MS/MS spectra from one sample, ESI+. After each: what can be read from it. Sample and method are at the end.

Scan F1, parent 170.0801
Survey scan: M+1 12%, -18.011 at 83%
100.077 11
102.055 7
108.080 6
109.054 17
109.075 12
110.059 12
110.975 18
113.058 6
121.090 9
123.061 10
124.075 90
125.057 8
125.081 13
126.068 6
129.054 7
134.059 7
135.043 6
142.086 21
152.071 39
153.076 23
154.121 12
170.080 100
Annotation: Composition C8H12NO3+; not identified further. This scan alone may not settle the call. RT = 1.5 min Energy setting: 11.

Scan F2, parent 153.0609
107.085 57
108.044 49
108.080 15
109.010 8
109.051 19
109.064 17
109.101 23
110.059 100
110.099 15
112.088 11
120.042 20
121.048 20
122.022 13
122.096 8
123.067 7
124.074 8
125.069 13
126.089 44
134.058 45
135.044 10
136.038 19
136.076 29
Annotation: Low-mass fragments fit 108.080 C7H10N+, 107.085 C8H11+. RT = 1.5 min Energy setting: 10.

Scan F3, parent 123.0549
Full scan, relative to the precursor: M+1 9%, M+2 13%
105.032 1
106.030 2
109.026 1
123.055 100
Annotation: Best ion formula, uncertain: C6H7N2O+. RT = 1.5 min Energy setting: 7.

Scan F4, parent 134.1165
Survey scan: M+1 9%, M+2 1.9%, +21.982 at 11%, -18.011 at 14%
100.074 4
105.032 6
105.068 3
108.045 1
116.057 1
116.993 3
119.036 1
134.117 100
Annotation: Composition C6H16NO2+; not identified further. This scan alone may not settle the call. RT = 1.6 min Energy setting: 8.

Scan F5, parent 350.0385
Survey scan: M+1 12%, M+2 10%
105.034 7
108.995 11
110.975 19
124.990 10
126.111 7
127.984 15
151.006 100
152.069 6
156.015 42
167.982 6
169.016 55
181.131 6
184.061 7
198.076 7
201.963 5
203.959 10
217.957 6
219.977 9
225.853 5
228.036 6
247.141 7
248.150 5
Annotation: Not annotated. RT = 1.6 min Energy setting: 26.

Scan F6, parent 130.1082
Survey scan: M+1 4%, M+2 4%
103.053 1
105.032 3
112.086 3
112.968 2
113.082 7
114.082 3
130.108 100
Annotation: Likely formula C4H11N5 ([M+H]+, ion C4H12N5+). RT = 1.6 min Energy setting: 8.

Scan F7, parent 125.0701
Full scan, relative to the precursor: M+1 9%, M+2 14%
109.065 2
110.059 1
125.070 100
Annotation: Best ion formula, uncertain: C6H9N2O+. Another ion of the same compound would help confirm this. RT = 1.7 min Energy setting: 8.

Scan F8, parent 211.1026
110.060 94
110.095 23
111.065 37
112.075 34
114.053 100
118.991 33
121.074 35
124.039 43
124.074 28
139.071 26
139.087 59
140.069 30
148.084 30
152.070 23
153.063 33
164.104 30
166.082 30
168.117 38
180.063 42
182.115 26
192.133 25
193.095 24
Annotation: No confident match or formula. RT = 1.7 min Energy setting: 14.

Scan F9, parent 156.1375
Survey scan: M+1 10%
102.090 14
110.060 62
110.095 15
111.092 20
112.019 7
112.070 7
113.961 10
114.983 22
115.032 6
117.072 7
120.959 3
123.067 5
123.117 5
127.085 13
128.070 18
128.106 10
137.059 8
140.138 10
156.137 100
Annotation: Best ion formula, uncertain: C9H18NO+. RT = 1.8 min Energy setting: 10.

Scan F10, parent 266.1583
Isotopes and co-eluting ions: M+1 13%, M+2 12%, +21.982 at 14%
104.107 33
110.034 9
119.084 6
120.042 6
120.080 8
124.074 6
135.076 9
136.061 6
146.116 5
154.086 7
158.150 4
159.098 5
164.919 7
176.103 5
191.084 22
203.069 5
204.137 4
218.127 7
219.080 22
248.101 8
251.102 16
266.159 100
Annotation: Mass differences fit C6H10O5 to 104.107. Low-mass fragments fit 110.034 C4H4N3O+, 104.107 C5H14NO+. Commonly read as 104.107 (choline), though other structures fit. RT = 1.8 min Energy setting: 19.

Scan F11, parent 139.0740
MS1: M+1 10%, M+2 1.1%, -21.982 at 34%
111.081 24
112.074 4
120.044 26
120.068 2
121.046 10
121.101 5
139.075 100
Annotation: Composition C8H11O2+; not identified further. Another ion of the same compound would help confirm this. RT = 2.2 min Energy setting: 9.

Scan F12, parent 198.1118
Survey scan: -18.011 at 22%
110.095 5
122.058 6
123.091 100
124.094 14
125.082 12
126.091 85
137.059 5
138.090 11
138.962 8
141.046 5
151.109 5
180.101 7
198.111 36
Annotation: Best ion formula, uncertain: C10H16NO3+. RT = 2.2 min Energy setting: 13.

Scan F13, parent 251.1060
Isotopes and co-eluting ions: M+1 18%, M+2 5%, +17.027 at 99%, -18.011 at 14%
104.106 11
105.032 5 C7H5O+
136.058 6
149.095 5
151.057 5
165.070 9
178.084 5
179.079 7
189.071 5
190.028 7
190.075 13
191.084 100 C15H11+
192.085 17
193.095 5
205.099 19
208.086 8
219.078 24
220.088 21 C16H12O+•
232.071 8
232.151 5
236.081 42 C16H12O2+•
251.106 42 precursor
Annotation: Best ion formula, uncertain: C17H15O2+. This scan alone may not settle the call. Estimated probability 0.88. RT = 2.2 min Energy setting: 18.

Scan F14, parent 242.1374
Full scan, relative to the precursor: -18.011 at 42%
109.064 10 C7H9O+
110.096 4 C7H12N+
112.077 4
124.074 4 C7H10NO+
125.084 7
126.091 87 C7H12NO+
135.043 15
136.113 4
137.056 8
142.083 11
164.106 8 C10H14NO+
178.124 4
206.114 19
223.113 5
224.127 100 C12H18NO3+
225.132 8
242.137 39 precursor
Annotation: Likely formula C12H19NO4 ([M+H]+, ion C12H20NO4+). This scan alone may not settle the call. Estimated probability 0.85. RT = 2.2 min Energy setting: 17.

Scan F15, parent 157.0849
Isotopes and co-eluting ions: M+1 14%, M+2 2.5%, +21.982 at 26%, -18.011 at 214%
100.028 8
110.058 5
111.081 24 C7H11O+
112.075 10
114.982 6
121.063 15 C8H9O+
122.065 6
131.051 11
139.075 100 C8H11O2+
140.015 8
140.076 10
140.100 7
157.086 38 precursor
Annotation: Likely formula C8H12O3 ([M+H]+, ion C8H13O3+). Estimated probability 0.76. RT = 2.2 min Energy setting: 10.1.

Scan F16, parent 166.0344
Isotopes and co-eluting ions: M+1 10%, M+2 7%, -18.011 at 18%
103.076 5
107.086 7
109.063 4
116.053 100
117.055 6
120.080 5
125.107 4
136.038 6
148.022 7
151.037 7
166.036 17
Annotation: Formula candidates: C5H12NOS2+ (24% of fragment height). RT = 2.4 min Energy setting: 11.

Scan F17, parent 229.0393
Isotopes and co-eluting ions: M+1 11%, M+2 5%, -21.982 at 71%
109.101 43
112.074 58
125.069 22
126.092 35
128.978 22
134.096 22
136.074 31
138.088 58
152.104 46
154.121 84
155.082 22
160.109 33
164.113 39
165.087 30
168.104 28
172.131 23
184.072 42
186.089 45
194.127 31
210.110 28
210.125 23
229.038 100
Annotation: Not annotated. RT = 2.5 min Energy setting: 16.

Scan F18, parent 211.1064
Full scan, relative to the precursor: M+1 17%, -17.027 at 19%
107.084 4
109.064 11 C7H9O+
110.057 5
111.062 7
114.055 3 C5H8NO2+
116.070 20 C5H10NO2+
123.079 3
124.081 3
126.091 3 C7H12NO+
140.106 13 C8H14NO+
147.115 3
152.105 7 C9H14NO+
154.084 3
165.056 3
165.101 19 C9H13N2O+
165.127 5
169.085 6 C9H13O3+
174.089 4
178.087 3
193.096 6 C10H13N2O2+
193.121 4
211.106 100 precursor
Annotation: Best ion formula, uncertain: C10H15N2O3+. Estimated probability 0.84. RT = 2.5 min Energy setting: 14.

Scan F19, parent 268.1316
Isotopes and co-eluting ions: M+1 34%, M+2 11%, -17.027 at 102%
126.088 6
131.050 8
136.058 6
145.061 7
165.066 5
169.103 6
174.089 6
190.076 6
191.084 100 C15H11+
192.087 17
193.098 5
201.069 7 C16H9+
205.099 10
208.087 5
209.053 5
219.079 91 C16H11O+
220.086 20
223.179 5
236.084 13
237.080 7
251.105 84 C17H15O2+
252.108 10
Annotation: Tentatively Coclaurine, COc1cc2c(cc1O)C(Cc1ccc(O)cc1)NCC2 or a related isomer (C17H19NO3, [M+H-H2O]+). Another ion of the same compound would help confirm this. Estimated probability 0.54. RT = 2.6 min Energy setting: 19.

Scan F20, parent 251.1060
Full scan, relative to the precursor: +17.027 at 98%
104.060 6
104.106 12
107.084 10
119.086 6
123.091 8
132.098 6
136.060 19
137.003 16
137.062 7
162.036 7
180.091 6
190.032 19
190.077 25 C15H10+•
191.036 7
191.084 100 C15H11+
192.085 6
205.102 10
219.080 20 C16H11O+
220.086 10
235.142 6
236.082 25 C16H12O2+•
251.106 43 precursor
Annotation: Best ion formula, uncertain: C17H15O2+. Estimated probability 0.67. RT = 2.6 min Energy setting: 18.

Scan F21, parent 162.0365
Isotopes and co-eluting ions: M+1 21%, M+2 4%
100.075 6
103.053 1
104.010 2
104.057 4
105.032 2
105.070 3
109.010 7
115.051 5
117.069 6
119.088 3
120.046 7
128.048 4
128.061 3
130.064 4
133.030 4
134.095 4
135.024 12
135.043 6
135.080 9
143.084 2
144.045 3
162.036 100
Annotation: Best ion formula, uncertain: C9H8NS+. RT = 2.6 min Energy setting: 10.5.

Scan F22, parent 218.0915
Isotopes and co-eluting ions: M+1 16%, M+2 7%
114.983 4
118.085 6
121.074 4
130.067 2
131.059 3 C8H7N2+
132.066 4
142.120 7
145.074 4 C9H9N2+
146.084 4
146.095 3
147.092 6 C9H11N2+
157.076 3 C10H9N2+
158.077 3
158.972 4
159.078 7 C9H9N3+•
173.071 5
174.102 55 C10H12N3+
175.106 3
190.077 2
191.084 10
192.085 6
218.091 100 precursor
Annotation: Best ion formula, uncertain: C11H12N3O2+. Estimated probability 0.79. RT = 2.6 min Energy setting: 15.

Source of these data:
Organism or sample type: Homo sapiens
Mass spectrometer: Agilent 6550 QTOF
Sample metadata: clinical group: unexplained infertility; material: follicular fluid; method: RPLC positive mode; fertility status: UI; sample source: Follicular fluid
Title: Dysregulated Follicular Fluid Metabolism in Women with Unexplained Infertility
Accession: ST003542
